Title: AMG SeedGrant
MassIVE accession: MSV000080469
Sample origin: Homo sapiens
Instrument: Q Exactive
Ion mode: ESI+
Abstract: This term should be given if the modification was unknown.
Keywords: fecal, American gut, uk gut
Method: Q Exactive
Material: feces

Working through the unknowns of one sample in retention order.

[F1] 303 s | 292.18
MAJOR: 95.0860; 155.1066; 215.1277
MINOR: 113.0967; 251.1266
By mass alone: 113.0967 C7H13O+, 95.0860 C7H11+. No formula scored well. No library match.

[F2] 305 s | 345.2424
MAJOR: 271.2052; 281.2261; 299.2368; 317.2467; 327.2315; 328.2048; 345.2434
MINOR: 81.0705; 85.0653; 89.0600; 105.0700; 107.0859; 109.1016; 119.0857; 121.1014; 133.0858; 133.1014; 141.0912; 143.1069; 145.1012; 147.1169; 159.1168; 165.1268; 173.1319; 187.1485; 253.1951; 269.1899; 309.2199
By mass alone: 147.1169 C11H15+, 143.1069 C8H15O2+, 89.0600 C4H9O2+. Commonly read as 89.0600 (polyethylene glycol unit), though other structures fit. No formula scored well. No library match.

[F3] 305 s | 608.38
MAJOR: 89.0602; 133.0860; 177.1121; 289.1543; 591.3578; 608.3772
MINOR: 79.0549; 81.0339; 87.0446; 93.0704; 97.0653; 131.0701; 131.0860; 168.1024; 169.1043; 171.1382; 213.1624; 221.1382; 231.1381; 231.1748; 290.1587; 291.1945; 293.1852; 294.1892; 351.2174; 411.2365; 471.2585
By mass alone: 171.1382 C10H19O2+, 89.0602 C4H9O2+, 87.0446 C4H7O2+. Commonly read as 89.0602 (polyethylene glycol unit), though other structures fit. No formula scored well. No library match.

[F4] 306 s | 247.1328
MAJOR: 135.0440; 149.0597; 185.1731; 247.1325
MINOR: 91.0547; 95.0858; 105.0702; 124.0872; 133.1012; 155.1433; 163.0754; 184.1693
By mass alone: 105.0702 C8H9+, 95.0858 C7H11+, 91.0547 C7H7+. No formula scored well. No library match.

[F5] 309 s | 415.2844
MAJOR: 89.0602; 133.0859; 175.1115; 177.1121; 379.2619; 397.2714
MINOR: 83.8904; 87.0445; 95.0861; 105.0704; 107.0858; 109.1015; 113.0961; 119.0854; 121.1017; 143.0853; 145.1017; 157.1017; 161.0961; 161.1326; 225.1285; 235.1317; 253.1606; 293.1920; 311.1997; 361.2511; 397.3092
By mass alone: 157.1017 C12H13+, 95.0861 C7H11+, 89.0602 C4H9O2+. Commonly read as 89.0602 (polyethylene glycol unit), though other structures fit. No formula scored well. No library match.

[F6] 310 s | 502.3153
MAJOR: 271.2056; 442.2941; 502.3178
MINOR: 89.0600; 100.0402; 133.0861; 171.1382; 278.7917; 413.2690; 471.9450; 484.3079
By mass alone: 171.1382 C10H19O2+, 89.0600 C4H9O2+. Commonly read as 89.0600 (polyethylene glycol unit), though other structures fit. No formula scored well. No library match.

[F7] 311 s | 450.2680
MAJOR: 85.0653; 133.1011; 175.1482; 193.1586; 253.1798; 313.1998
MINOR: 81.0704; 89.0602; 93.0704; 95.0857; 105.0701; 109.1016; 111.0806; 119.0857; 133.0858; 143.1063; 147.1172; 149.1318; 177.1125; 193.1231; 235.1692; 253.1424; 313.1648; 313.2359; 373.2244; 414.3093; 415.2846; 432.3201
By mass alone: 147.1172 C11H15+, 95.0857 C7H11+, 85.0653 C5H9O+. No formula scored well. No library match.

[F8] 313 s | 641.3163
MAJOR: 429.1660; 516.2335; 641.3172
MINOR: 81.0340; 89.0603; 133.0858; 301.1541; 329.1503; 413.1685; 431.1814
By mass alone: 89.0603 C4H9O2+, 81.0340 C5H5O+. No formula scored well. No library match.

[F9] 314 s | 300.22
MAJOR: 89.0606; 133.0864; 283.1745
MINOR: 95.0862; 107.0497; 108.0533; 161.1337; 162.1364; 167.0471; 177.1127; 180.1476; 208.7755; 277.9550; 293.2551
By mass alone: 95.0862 C7H11+, 89.0606 C4H9O2+. Commonly read as 89.0606 (polyethylene glycol unit), though other structures fit. No formula scored well. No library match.

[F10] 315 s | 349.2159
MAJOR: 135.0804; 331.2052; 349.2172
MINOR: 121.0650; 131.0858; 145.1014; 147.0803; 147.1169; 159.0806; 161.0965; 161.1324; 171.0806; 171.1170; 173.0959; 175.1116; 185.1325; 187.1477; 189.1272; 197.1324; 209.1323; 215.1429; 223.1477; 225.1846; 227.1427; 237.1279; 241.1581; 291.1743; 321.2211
By mass alone: 171.1170 C13H15+, 161.1324 C12H17+, 121.0650 C8H9O+. No formula scored well. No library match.

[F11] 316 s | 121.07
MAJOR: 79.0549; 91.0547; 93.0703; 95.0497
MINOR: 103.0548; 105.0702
No formula scored well. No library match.

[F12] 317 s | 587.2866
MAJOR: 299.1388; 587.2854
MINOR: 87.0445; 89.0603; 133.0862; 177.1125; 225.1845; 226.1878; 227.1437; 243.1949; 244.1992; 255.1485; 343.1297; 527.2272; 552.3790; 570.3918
By mass alone: 89.0603 C4H9O2+. Commonly read as 89.0603 (polyethylene glycol unit), though other structures fit. No formula scored well. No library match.

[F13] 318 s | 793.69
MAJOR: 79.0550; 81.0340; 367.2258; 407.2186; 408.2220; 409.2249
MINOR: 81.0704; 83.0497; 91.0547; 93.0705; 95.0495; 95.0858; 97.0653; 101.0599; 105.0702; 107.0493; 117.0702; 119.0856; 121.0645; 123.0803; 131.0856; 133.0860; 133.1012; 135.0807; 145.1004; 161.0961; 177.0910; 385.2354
By mass alone: 83.0497 C5H7O+, 81.0340 C5H5O+, 79.0550 C6H7+. No formula scored well. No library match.

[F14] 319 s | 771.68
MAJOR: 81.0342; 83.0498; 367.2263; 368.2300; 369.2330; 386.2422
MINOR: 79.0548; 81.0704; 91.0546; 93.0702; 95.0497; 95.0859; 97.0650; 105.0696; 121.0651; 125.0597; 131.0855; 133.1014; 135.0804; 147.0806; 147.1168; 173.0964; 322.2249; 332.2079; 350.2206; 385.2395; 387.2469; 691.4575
By mass alone: 83.0498 C5H7O+, 81.0342 C5H5O+, 79.0548 C6H7+. No formula scored well. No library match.

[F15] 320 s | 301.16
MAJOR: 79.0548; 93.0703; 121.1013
By mass alone: 121.1013 C9H13+, 93.0703 C7H9+, 79.0548 C6H7+. No formula scored well. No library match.

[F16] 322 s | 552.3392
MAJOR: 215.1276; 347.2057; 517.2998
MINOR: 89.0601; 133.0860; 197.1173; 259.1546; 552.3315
No formula scored well. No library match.

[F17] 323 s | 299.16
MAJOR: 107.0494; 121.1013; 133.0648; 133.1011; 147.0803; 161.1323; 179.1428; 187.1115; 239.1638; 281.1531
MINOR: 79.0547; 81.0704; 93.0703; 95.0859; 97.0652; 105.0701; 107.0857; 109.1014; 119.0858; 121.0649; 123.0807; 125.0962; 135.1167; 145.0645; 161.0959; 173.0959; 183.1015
By mass alone: 161.1323 C12H17+, 121.1013 C9H13+, 107.0494 C7H7O+. No formula scored well. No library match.

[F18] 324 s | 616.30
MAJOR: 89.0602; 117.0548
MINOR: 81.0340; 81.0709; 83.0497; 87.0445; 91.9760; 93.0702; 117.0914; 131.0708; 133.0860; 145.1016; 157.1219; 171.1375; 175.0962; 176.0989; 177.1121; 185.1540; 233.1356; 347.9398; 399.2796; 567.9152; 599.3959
By mass alone: 117.0548 C5H9O3+, 89.0602 C4H9O2+, 87.0445 C4H7O2+. Commonly read as 89.0602 (polyethylene glycol unit), though other structures fit. No formula scored well. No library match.

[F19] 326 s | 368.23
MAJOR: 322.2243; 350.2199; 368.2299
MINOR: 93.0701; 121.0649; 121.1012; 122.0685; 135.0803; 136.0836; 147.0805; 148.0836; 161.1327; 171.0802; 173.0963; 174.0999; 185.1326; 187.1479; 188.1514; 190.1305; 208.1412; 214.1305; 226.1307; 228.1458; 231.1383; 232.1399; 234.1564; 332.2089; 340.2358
By mass alone: 121.0649 C8H9O+. No formula scored well. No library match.
